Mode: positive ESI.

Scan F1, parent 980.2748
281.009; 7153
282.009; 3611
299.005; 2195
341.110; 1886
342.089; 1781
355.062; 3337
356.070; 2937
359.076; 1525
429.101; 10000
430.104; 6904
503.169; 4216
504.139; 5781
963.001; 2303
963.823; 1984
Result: Likely siloxane background ion. This scan alone may not settle the call. Eluted at 4047 s.

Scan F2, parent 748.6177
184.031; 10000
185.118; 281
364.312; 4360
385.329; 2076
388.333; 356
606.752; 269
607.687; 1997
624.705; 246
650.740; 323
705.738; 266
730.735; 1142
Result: Best ion formula, uncertain: C42H87NO7P+. This scan alone may not settle the call. Eluted at 4071 s.

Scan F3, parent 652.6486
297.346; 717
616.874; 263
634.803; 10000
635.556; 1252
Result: Best ion formula, uncertain: C42H84NO3+. The selected precursor is its M+2 isotope peak. Eluted at 3933 s.

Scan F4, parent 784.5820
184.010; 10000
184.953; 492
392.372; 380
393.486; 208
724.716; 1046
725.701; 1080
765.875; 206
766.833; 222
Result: Best ion formula, uncertain: C44H83NO8P+. Eluted at 3942 s.

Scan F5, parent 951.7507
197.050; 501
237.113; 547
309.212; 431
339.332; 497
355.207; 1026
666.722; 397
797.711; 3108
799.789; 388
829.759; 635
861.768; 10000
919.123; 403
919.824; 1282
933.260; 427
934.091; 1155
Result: Best ion formula, uncertain: C55H104N2O8P+. Eluted at 4061 s.
Fragment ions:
- 237.113 = C13H17O4+

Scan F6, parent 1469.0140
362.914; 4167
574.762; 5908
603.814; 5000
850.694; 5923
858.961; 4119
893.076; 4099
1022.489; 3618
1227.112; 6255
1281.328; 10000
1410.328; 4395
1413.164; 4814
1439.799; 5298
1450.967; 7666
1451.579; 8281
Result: Best ion formula, uncertain: C81H148NO17P2+. Much of the strong signal is not assigned to this ion. Eluted at 4083 s.

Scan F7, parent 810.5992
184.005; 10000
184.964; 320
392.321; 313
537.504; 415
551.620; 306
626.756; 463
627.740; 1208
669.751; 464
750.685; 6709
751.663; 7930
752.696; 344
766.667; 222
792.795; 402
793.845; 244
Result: Best ion formula, uncertain: C46H85NO8P+. Much of the strong signal is not assigned to this ion. Eluted at 3950 s.

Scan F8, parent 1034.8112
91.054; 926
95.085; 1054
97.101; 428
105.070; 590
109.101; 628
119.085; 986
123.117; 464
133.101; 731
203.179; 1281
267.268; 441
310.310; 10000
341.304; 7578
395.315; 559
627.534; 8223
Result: Small ions: 133.101 C10H13+, 119.085 C9H11+, 109.101 C8H13+, 105.070 C8H9+, 95.085 C7H11+, 91.054 C7H7+. Eluted at 3973 s.

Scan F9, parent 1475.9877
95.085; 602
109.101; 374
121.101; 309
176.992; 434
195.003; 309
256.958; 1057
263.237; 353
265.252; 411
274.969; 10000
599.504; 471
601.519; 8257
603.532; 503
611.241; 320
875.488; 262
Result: Best ion formula, uncertain: C81H146NaO17P2+. Class: Glycerophospholipids. Eluted at 3967 s.
Fragment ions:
- 274.969 = C3H10NaO9P2+
- 265.252 = C18H33O+
- 256.958 = C3H8NaO8P2+
- 176.992 = C3H7NaO5P+
- 95.085 = C7H11+

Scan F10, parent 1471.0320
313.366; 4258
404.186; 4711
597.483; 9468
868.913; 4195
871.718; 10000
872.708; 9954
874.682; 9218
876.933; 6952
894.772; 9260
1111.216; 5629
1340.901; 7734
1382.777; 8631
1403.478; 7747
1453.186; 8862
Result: Best ion formula, uncertain: C81H150NO17P2+. Much of the strong signal is not assigned to this ion. Eluted at 4022 s.

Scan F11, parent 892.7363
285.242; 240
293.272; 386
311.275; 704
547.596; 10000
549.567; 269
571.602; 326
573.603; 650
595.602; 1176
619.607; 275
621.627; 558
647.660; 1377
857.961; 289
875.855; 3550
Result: Best ion formula, uncertain: C57H98NO6+. Much of the strong signal is not assigned to this ion. Eluted at 4108 s.

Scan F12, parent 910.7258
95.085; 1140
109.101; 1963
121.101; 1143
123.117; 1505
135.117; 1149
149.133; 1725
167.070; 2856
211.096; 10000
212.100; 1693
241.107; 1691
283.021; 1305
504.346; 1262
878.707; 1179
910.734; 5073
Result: Small ions: 149.133 C11H17+, 135.117 C10H15+, 123.117 C9H15+, 121.101 C9H13+, 109.101 C8H13+, 95.085 C7H11+. Eluted at 4089 s.

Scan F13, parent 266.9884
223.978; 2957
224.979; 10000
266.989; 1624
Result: Likely inorganic or metal-containing ion. Eluted at 4062 s.

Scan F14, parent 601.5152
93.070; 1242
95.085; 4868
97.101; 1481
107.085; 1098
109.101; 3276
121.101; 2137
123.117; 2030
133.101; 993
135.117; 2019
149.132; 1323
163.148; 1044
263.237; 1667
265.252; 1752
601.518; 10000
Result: Likely formula C39H70O5 ([M+H-H2O]+, ion C39H69O4+). Eluted at 4038 s.
Fragment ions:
- 601.518 = precursor
- 265.252 = C18H33O+
- 263.237 = C18H31O+
- 163.148 = C12H19+
- 149.132 = C11H17+
- 135.117 = C10H15+
- 133.101 = C10H13+
- 123.117 = C9H15+
- 121.101 = C9H13+
- 109.101 = C8H13+
- 107.085 = C8H11+
- 97.101 = C7H13+
- 95.085 = C7H11+
- 93.070 = C7H9+

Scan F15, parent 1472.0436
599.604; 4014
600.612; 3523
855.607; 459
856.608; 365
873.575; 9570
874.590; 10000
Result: Best ion formula, uncertain: C81H150NO17P2+. The selected precursor is its M+1 isotope peak. Eluted at 4023 s.

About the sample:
Source: Papio anubis
Mass spectrometer: LTQ Orbitrap Velos (Thermo Scientific)
Material: fetal cardiac tissue
Study: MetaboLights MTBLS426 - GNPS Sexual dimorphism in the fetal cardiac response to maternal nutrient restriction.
